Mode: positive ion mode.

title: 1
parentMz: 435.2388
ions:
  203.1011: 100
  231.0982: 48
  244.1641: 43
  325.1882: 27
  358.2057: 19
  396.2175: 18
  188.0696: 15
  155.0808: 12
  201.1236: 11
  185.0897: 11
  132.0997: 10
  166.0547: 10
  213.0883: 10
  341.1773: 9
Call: Probably not a sample metabolite as such: magnesium adduct ion, MgC15H38N3O8Na+. RT 40 s.

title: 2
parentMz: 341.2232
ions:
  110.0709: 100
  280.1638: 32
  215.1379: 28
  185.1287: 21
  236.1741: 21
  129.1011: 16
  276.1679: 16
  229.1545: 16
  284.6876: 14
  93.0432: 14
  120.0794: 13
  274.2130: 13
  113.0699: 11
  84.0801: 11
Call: Small ions: 120.0794 C8H10N+, 113.0699 C5H9N2O+, 84.0801 C5H10N+. RT 40 s.

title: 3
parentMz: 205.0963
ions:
  118.0637: 100  # C8H8N+ (C3H5NO2 lost)
  143.0719: 84  # C10H9N+•
  115.0532: 76  # C9H7+ (C2H6N2O2 lost)
  117.0573: 59  # C8H7N+•
  130.0645: 38  # C9H8N+ (C2H5NO2 lost)
  91.0533: 38  # C7H7+
  146.0579: 29
  142.0638: 26  # C10H8N+ (CH5NO2 lost)
  132.0802: 25  # C9H10N+ (C2H3NO2 lost)
  144.0802: 22  # C10H10N+ (CH3NO2 lost)
  116.0578: 16
  103.0536: 13  # C8H7+
  170.0592: 10  # C11H8NO+ (H2O + NH3 lost)
  119.0666: 9
Call: C11H13N2O2+; most likely C11H12N2O2 as [M+H]+. No structure assigned. RT 41 s.
Structure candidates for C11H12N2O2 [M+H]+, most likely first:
  Tryptophan, NC(Cc1c[nH]c2ccccc12)C(=O)O (0.30)
  none of these (0.70)

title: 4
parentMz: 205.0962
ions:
  118.0637: 100  # C8H8N+ (C3H5NO2 lost)
  143.0715: 92  # C10H9N+•
  115.0526: 91  # C9H7+ (C2H6N2O2 lost)
  117.0559: 64  # C8H7N+•
  142.0640: 50  # C10H8N+ (CH5NO2 lost)
  130.0640: 39  # C9H8N+ (C2H5NO2 lost)
  91.0532: 34  # C7H7+
  144.0770: 26
  146.0584: 21  # C9H8NO+ (C2H5NO lost)
  132.0798: 20  # C9H10N+ (C2H3NO2 lost)
  119.0670: 15
  116.0576: 14
  103.0522: 10
  141.0534: 8
Call: C11H13N2O2+; most likely C11H12N2O2 as [M+H]+. No structure assigned. RT 42 s.
Structure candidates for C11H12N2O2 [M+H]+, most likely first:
  Tryptophan, NC(Cc1c[nH]c2ccccc12)C(=O)O (0.30)
  none of these (0.70)

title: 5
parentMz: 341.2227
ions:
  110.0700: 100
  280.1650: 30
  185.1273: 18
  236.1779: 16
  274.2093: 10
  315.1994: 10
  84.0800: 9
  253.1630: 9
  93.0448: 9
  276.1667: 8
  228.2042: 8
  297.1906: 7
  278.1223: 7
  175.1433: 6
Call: Small ions: 110.0700 C5H8N3+, 84.0800 C5H10N+. RT 164 s.

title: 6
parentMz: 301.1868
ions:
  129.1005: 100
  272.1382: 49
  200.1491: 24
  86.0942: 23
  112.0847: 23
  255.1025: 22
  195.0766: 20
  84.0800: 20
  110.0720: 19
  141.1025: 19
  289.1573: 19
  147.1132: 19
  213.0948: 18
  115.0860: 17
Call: Small ions: 115.0860 C5H11N2O+, 84.0800 C5H10N+. RT 165 s.

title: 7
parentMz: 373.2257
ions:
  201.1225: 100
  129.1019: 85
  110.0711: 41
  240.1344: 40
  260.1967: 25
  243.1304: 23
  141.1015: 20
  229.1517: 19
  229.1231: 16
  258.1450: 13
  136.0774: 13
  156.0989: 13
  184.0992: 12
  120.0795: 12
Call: Small ions: 141.1015 C7H13N2O+, 129.1019 C6H13N2O+, 120.0795 C8H10N+. RT 167 s.

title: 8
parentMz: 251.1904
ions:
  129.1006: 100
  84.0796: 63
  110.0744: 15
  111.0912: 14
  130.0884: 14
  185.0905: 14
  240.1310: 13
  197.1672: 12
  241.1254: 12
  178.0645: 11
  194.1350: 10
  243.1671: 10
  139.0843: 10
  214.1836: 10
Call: Unknown. RT 168 s.

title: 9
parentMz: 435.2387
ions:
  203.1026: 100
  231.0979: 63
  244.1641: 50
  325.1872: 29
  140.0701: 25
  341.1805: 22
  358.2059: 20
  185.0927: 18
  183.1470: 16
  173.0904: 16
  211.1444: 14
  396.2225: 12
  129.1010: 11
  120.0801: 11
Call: Probably not a sample metabolite as such: magnesium adduct ion, MgC15H38N3O8Na+. RT 171 s.

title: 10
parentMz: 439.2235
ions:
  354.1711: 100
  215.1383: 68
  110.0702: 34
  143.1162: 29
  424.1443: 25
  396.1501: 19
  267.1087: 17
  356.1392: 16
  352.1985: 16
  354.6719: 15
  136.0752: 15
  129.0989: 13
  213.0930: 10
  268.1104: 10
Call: Small ions: 136.0752 C8H10NO+, 110.0702 C5H8N3+. RT 171 s.

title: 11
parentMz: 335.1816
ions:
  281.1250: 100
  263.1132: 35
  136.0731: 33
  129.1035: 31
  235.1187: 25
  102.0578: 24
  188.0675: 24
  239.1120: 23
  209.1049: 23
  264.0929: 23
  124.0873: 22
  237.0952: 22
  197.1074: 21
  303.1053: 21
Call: No confident match or formula. RT 171 s.

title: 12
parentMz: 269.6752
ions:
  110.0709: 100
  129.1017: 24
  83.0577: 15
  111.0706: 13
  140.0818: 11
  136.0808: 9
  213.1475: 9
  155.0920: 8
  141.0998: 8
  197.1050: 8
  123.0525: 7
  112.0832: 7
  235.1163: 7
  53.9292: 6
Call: Not annotated. RT 176 s.

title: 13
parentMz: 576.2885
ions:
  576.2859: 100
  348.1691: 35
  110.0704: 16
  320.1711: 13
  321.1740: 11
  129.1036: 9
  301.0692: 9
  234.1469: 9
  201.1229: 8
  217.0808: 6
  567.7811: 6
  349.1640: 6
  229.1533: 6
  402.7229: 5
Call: Small ions: 110.0704 C5H8N3+. RT 177 s.

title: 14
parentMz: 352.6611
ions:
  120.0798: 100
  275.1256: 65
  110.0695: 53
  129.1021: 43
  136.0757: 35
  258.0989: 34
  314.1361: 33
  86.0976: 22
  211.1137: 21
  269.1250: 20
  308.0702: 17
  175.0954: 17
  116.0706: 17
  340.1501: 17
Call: Small ions: 136.0757 C8H10NO+, 129.1021 C6H13N2O+, 120.0798 C8H10N+, 116.0706 C5H10NO2+. RT 180 s.

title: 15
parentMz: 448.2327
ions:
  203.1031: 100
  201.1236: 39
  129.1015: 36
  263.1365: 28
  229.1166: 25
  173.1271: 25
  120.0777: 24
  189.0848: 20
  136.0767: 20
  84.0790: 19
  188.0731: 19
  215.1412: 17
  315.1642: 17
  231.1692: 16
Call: Not annotated. RT 182 s.

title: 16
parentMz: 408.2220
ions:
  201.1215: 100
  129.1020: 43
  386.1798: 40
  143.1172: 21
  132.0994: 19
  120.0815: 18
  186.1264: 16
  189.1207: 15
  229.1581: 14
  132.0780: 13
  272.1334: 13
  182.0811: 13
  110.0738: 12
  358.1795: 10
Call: Small ions: 143.1172 C7H15N2O+, 129.1020 C6H13N2O+. RT 184 s.

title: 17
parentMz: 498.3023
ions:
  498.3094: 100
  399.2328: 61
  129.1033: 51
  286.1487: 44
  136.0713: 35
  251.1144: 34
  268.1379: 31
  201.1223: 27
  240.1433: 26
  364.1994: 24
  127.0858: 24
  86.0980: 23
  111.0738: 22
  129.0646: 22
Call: Small ions: 129.0646 C5H9N2O2+. RT 185 s.

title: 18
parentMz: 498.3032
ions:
  498.3020: 100  # C22H40N7O6+ (precursor)
  399.2348: 59
  240.1458: 45  # C12H20N2O3+•
  268.1382: 40  # C11H18N5O3+
  110.0696: 29  # C5H8N3+
  286.1497: 28  # C11H20N5O4+
  251.1127: 26  # C11H15N4O3+
  129.1021: 21  # C6H13N2O+
  86.0971: 19
  136.0753: 19  # C8H10NO+
  269.1400: 18
  115.0838: 16
  120.0801: 16  # C8H10N+
  209.0937: 16
Call: C22H40N7O6+; most likely C22H39N7O6 as [M+H]+. No structure assigned. This scan alone may not settle the call. RT 186 s.
Structure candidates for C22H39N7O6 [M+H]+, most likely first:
  CC(C)CC(NC(=O)C(CCCNC(=N)N)NC(=O)C1CCC(=O)N1)C(=O)NC(C(=O)O)C(C)C (in silico) (0.10)
  CCC(C)C(NC(=O)C(CCCNC(=N)N)NC(=O)C1CCC(=O)N1)C(=O)NC(C(=O)O)C(C)C (in silico) (0.04)
  none of these (0.86)

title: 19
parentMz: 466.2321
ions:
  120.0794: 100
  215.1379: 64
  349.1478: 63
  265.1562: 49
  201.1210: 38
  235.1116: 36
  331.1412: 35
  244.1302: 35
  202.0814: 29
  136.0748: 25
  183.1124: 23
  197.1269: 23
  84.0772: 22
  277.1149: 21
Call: Small ions: 120.0794 C8H10N+. RT 186 s.

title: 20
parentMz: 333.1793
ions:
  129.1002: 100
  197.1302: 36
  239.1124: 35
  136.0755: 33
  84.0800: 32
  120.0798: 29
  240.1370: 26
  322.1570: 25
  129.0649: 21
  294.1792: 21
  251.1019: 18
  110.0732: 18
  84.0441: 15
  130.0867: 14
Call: Small ions: 136.0755 C8H10NO+, 129.0649 C5H9N2O2+, 120.0798 C8H10N+, 84.0800 C5H10N+, 84.0441 C4H6NO+. RT 188 s.

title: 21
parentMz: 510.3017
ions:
  110.0705: 100  # C5H8N3+
  223.1536: 78
  251.1495: 72  # C12H19N4O2+
  178.1336: 29  # C10H16N3+
  116.0698: 26  # C5H10NO2+
  361.2012: 24  # C22H25N4O+
  224.1585: 23
  206.1276: 20  # C11H16N3O+
  201.1211: 15
  243.1340: 15  # C12H15N6+
  129.0995: 14
  510.3039: 14  # C23H40N7O6+ (precursor)
  136.0748: 13  # C8H10NO+
  239.1148: 10
Call: C23H40N7O6+; most likely C23H39N7O6 as [M+H]+. No structure assigned. RT 191 s.

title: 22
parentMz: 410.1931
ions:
  129.1023: 100  # C6H13N2O+
  201.1234: 90
  136.0753: 74  # C8H10NO+
  251.1003: 51  # C12H15N2O4+
  186.1230: 34  # C8H16N3O2+
  169.1296: 34
  120.0809: 33  # C8H10N+
  86.0961: 30  # C5H12N+
  143.1230: 27
  195.0754: 26  # C9H11N2O3+
  195.1176: 23
  184.1057: 20
  408.1922: 20
  229.1543: 19  # C11H21N2O3+
Call: Tentatively Leu-Asp-Tyr, CC(C)CC(N)C(=O)NC(CC(=O)O)C(=O)NC(Cc1ccc(O)cc1)C(=O)O or a related isomer (C19H27N3O7, [M+H]+). This scan alone may not settle the call. RT 191 s.

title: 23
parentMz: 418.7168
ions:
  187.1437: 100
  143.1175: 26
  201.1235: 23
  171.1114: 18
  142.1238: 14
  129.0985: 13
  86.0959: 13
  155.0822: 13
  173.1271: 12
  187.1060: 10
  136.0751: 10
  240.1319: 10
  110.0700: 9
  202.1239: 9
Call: Small ions: 143.1175 C7H15N2O+, 136.0751 C8H10NO+, 110.0700 C5H8N3+, 86.0959 C5H12N+. RT 192 s.

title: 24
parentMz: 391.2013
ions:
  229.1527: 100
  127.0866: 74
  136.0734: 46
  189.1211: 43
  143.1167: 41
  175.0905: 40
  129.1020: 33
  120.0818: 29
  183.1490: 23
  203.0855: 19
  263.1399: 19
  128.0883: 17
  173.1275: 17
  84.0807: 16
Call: Small ions: 129.1020 C6H13N2O+, 127.0866 C6H11N2O+, 84.0807 C5H10N+. RT 192 s.

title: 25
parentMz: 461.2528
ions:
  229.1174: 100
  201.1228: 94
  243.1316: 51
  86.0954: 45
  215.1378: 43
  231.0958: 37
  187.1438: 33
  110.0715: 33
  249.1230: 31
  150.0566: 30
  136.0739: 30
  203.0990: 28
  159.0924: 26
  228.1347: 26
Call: Small ions: 86.0954 C5H12N+. RT 193 s.

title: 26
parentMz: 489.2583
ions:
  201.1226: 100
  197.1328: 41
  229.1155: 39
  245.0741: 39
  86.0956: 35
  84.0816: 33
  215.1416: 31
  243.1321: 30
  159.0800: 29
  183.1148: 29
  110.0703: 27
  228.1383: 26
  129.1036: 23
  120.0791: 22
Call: Small ions: 110.0703 C5H8N3+, 86.0956 C5H12N+. RT 194 s.

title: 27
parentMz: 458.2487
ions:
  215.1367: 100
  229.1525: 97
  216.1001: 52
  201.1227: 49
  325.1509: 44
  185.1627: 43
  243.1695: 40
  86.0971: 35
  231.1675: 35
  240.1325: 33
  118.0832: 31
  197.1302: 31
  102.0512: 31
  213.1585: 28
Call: Tentative formulas, best first: C21H36N3O8+ (70% of fragment height). RT 194 s.

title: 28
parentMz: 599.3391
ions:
  599.3373: 100  # C27H47N6O9+ (precursor)
  486.2525: 95  # C21H36N5O8+
  397.2074: 88
  284.1226: 85  # C12H18N3O5+
  369.2068: 37  # C12H29N6O7+
  398.2079: 36
  510.2941: 28  # C27H38N6O4+•
  155.0824: 28
  268.1629: 27  # C13H22N3O3+
  412.2540: 26
  482.2976: 25
  183.1509: 24
  256.1287: 23  # C11H18N3O4+
  300.1527: 22  # C13H22N3O5+
Call: C27H47N6O9+; most likely C27H46N6O9 as [M+H]+. No structure assigned. RT 197 s.

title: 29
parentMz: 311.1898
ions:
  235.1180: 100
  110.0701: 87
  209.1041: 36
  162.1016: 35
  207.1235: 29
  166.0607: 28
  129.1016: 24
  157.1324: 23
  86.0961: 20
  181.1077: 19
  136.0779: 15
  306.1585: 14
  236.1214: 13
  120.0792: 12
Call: Small ions: 120.0792 C8H10N+, 110.0701 C5H8N3+, 86.0961 C5H12N+. RT 198 s.

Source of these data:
Organism or sample type: Homo sapiens
Instrument: maXis
Sample metadata: method: Bruker maXis Impact II, C18 reversed-phase LC-MS/MS; material: sputum; clinical group: cystic fibrosis; extract: ethyl acetate and methanol
Data set: Longitudinal CF Sputum Samples
